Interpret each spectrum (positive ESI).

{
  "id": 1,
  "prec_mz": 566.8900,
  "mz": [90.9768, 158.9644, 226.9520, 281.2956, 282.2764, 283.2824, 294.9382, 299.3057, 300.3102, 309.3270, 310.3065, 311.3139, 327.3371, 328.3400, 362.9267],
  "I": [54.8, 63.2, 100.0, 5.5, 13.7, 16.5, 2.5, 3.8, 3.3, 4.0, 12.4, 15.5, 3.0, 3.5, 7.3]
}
Likely salt cluster ion: C8O8F12Na5+. It comes off at 720 s.

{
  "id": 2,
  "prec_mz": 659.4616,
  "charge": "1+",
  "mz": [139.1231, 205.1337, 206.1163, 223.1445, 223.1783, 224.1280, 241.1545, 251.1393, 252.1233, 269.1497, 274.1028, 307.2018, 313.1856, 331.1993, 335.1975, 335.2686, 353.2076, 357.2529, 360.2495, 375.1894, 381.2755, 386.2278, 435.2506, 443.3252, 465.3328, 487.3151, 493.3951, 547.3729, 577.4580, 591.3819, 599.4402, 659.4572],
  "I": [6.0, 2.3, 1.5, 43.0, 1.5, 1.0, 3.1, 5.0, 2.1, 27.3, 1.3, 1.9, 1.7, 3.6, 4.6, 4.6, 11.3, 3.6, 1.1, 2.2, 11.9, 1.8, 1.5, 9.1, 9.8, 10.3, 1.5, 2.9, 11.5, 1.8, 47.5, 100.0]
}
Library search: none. Tentative formulas, best first: C38H63N2O7+ (97% of fragment height). Neutral losses: C2H4O2 to 599.4402. Small ions: 139.1231 C8H15N2+. It comes off at 720 s.

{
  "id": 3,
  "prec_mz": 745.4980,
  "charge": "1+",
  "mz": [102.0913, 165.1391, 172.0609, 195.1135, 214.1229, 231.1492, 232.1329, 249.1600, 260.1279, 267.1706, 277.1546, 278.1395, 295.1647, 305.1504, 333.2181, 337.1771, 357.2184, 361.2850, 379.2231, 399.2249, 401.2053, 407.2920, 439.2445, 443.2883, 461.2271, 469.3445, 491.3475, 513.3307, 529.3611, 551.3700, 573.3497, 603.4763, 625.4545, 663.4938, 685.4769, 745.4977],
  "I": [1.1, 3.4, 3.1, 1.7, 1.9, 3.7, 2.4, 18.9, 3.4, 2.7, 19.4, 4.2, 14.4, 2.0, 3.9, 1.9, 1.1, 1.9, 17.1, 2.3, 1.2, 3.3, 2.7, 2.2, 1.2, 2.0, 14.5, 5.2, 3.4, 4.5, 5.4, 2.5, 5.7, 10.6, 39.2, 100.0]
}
Likely formula C40H70N2O9 ([M+Na]+, ion C40H70N2NaO9+). It comes off at 722 s.
Fragment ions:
m/z 165.1391 C10H17N2+
m/z 172.0609 C7H10NO4+
m/z 195.1135 C10H15N2O2+
m/z 214.1229 C14H16NO+
m/z 231.1492 C14H19N2O+
m/z 232.1329 C14H18NO2+
m/z 249.1600 C14H21N2O2+
m/z 260.1279 C15H18NO3+
m/z 267.1706 C14H23N2O3+
m/z 277.1546 C15H21N2O3+
m/z 278.1395 C15H20NO4+
m/z 295.1647 C15H23N2O4+
m/z 361.2850 C22H37N2O2+
m/z 399.2249 C21H32N2NaO4+
m/z 443.2883 C24H40N2NaO4+
m/z 469.3445 C29H45N2O3+
m/z 513.3307 C28H46N2NaO5+
m/z 529.3611 C29H50N2NaO5+
m/z 573.3497 C30H50N2NaO7+
m/z 625.4545 C36H62N2NaO5+
m/z 685.4769 C38H66N2NaO7+ loss of C2H4O2
m/z 745.4977 C40H70N2NaO9+ (precursor)

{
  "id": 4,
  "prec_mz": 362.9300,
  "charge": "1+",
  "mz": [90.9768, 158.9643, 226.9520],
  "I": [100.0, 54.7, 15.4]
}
Likely salt cluster ion: C2H9O10SNa6+. It comes off at 722 s.

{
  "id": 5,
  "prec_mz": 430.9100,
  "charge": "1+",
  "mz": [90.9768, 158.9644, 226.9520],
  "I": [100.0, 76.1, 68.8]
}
Reads as inorganic or metal-containing ion. It comes off at 723 s.

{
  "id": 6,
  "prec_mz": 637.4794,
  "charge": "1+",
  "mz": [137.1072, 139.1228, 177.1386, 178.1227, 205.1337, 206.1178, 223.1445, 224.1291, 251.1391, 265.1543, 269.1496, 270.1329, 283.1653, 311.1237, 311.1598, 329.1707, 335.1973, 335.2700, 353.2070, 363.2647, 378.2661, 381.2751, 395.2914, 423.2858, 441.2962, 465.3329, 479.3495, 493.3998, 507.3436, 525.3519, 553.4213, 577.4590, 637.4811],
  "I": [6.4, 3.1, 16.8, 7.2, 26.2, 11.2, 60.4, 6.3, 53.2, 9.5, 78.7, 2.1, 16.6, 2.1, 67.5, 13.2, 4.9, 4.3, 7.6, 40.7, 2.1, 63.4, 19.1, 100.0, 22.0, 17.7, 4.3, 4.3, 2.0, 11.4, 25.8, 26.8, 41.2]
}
Likely formula C36H64N2O7 ([M+H]+, ion C36H65N2O7+). This ion alone may not settle the call. It comes off at 724 s.
Fragment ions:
m/z 137.1072 C8H13N2+
m/z 177.1386 C11H17N2+
m/z 178.1227 C11H16NO+
m/z 205.1337 C12H17N2O+
m/z 206.1178 C12H16NO2+
m/z 223.1445 C12H19N2O2+
m/z 224.1291 C12H18NO3+
m/z 251.1391 C13H19N2O3+
m/z 265.1543 C14H21N2O3+
m/z 269.1496 C13H21N2O4+
m/z 283.1653 C14H23N2O4+
m/z 311.1598 C15H23N2O5+
m/z 329.1707 C15H25N2O6+
m/z 335.1973 C18H27N2O4+
m/z 335.2700 C20H35N2O2+
m/z 353.2070 C18H29N2O5+
m/z 363.2647 C21H35N2O3+
m/z 381.2751 C21H37N2O4+
m/z 395.2914 C22H39N2O4+
m/z 423.2858 C23H39N2O5+
m/z 441.2962 C23H41N2O6+
m/z 465.3329 C26H45N2O5+
m/z 479.3495 C27H47N2O5+
m/z 493.3998 C29H53N2O4+
m/z 525.3519 C28H49N2O7+
m/z 553.4213 C31H57N2O6+ loss of C5H8O
m/z 577.4590 C34H61N2O5+ loss of C2H4O2
m/z 637.4811 C36H65N2O7+ (precursor)

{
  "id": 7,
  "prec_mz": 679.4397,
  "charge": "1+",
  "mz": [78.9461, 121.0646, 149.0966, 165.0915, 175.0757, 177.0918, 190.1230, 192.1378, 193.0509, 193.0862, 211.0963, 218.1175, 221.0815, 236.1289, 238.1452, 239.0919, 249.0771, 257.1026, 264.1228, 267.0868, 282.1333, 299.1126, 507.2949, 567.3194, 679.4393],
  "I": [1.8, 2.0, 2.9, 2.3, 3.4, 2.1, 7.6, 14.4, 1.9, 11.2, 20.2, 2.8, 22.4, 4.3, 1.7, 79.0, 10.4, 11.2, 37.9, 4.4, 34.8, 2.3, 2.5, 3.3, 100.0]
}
Best ion formula, uncertain: C36H64NaO10+. It comes off at 725 s.
Fragment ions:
m/z 175.0757 C11H11O2+
m/z 193.0862 C11H13O3+
m/z 211.0963 C11H15O4+
m/z 221.0815 C12H13O4+
m/z 239.0919 C12H15O5+
m/z 249.0771 C13H13O5+
m/z 257.1026 C12H17O6+
m/z 267.0868 C13H15O6+
m/z 679.4393 C36H64NaO10+ (precursor)

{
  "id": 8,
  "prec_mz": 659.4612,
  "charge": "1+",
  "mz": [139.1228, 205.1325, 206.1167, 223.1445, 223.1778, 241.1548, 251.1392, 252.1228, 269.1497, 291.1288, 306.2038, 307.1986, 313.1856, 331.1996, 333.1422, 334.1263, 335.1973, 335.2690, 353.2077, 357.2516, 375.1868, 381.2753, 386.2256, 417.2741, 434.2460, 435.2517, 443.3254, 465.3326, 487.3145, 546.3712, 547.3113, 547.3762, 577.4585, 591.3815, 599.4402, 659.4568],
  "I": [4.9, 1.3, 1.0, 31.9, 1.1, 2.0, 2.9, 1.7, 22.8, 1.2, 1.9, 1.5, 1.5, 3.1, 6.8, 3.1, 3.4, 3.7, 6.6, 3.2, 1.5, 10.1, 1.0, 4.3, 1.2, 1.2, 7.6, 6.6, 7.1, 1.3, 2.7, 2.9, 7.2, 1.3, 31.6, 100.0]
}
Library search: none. Formula: undetermined. Neutral losses: C2H4O2 to 599.4402. Small ions: 139.1228 C8H15N2+. It comes off at 726 s.

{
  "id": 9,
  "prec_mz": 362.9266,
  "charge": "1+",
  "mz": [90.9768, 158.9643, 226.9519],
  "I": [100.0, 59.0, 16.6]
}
Likely salt cluster ion: C5H5O10Na6+. It comes off at 728 s.

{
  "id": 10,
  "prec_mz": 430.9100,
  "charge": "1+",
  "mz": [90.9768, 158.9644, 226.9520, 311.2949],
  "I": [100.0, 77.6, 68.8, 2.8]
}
Reads as inorganic or metal-containing ion. It comes off at 730 s.

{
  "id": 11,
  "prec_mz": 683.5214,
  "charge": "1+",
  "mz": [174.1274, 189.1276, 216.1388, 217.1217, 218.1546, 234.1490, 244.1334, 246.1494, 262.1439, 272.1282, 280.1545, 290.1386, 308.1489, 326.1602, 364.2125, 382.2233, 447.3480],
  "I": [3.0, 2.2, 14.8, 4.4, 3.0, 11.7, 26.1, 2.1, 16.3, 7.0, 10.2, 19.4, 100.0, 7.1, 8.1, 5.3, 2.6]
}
Best ion formula, uncertain: C38H71N2O8+. It comes off at 730 s.
Fragment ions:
m/z 216.1388 C14H18NO+
m/z 217.1217 C14H17O2+
m/z 234.1490 C14H20NO2+
m/z 244.1334 C15H18NO2+
m/z 262.1439 C15H20NO3+
m/z 272.1282 C16H18NO3+
m/z 280.1545 C15H22NO4+
m/z 290.1386 C16H20NO4+
m/z 308.1489 C16H22NO5+
m/z 326.1602 C16H24NO6+
m/z 364.2125 C20H30NO5+
m/z 382.2233 C20H32NO6+

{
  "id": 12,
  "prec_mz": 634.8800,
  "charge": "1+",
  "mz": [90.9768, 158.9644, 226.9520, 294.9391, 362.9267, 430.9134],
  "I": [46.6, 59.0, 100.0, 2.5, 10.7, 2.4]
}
Reads as inorganic or metal-containing ion. It comes off at 732 s.

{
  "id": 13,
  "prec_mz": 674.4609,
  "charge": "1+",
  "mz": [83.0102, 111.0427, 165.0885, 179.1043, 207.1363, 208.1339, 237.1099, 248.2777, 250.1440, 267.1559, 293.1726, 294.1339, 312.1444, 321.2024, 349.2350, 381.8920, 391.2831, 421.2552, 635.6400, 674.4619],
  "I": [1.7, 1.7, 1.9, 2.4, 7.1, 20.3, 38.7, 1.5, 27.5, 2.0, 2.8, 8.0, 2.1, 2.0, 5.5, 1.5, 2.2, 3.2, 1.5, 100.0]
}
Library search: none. Tentative formulas, best first: C37H65NNaO8+ (85% of fragment height). It comes off at 732 s.

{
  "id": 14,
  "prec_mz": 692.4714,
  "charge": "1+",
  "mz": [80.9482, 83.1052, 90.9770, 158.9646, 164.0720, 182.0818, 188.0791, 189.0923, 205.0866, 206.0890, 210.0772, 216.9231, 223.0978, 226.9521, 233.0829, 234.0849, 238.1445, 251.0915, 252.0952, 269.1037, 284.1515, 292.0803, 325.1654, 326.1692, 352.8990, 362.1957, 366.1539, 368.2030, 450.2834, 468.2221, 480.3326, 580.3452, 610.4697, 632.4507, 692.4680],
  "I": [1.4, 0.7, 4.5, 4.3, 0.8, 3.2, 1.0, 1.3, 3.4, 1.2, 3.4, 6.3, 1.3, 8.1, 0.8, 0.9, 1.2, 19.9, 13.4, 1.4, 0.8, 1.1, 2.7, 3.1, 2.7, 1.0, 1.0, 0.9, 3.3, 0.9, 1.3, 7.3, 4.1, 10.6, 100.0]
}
Best ion formula, uncertain: C37H67NNaO9+. This scan alone may not settle the call. It comes off at 733 s.
Fragment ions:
m/z 182.0818 C9H12NO3+
m/z 205.0866 C12H13O3+
m/z 210.0772 C10H12NO4+
m/z 223.0978 C12H15O4+
m/z 238.1445 C13H20NO3+
m/z 251.0915 C13H15O5+
m/z 292.0803 C12H15NNaO6+
m/z 325.1654 C17H25O6+
m/z 450.2834 C23H41NNaO6+
m/z 468.2221 C21H35NNaO9+
m/z 480.3326 C27H46NO6+
m/z 580.3452 C29H51NNaO9+
m/z 610.4697 C35H64NO7+ loss of C2H3NaO2
m/z 632.4507 C35H63NNaO7+ loss of C2H4O2
m/z 692.4680 C37H67NNaO9+ (precursor)

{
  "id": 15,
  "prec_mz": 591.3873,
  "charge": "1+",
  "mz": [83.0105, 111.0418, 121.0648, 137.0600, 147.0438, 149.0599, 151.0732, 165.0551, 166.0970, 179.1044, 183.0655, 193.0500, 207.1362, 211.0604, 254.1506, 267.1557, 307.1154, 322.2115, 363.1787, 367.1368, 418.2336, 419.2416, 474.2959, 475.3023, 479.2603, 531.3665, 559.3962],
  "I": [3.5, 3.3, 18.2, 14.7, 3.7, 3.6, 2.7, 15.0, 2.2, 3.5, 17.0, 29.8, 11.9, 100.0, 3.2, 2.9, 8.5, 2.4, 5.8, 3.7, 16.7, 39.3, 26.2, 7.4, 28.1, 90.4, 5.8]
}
Likely formula C32H56O8 ([M+Na]+, ion C32H56NaO8+). Likely class: Carboxylic acids and derivatives. It comes off at 733 s.
Fragment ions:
m/z 121.0648 C8H9O+
m/z 137.0600 C8H9O2+
m/z 165.0551 C9H9O3+
m/z 183.0655 C9H11O4+
m/z 193.0500 C10H9O4+
m/z 207.1362 C11H20NaO2+
m/z 211.0604 C10H11O5+
m/z 307.1154 C14H20NaO6+
m/z 363.1787 C18H28NaO6+
m/z 418.2336 C22H35NaO6+•
m/z 419.2416 C22H36NaO6+
m/z 474.2959 C26H43NaO6+•
m/z 475.3023 C26H44NaO6+
m/z 479.2603 C24H40NaO8+
m/z 531.3665 C30H52NaO6+ loss of C2H4O2

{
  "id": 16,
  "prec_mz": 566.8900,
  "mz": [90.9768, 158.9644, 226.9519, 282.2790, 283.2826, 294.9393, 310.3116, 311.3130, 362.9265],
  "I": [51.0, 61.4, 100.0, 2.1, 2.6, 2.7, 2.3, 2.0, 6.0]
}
Reads as inorganic or metal-containing ion. It comes off at 734 s.

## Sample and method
Organism: Pseudo-nitzschia delicatissima
Acquired on: Q-Exactive
Preparation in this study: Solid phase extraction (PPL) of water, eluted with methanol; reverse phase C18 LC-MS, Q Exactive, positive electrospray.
Material: culture dissolved organic matter
Extract: unfiltered
Title: Pseudonitzschia Metabolomes
MassIVE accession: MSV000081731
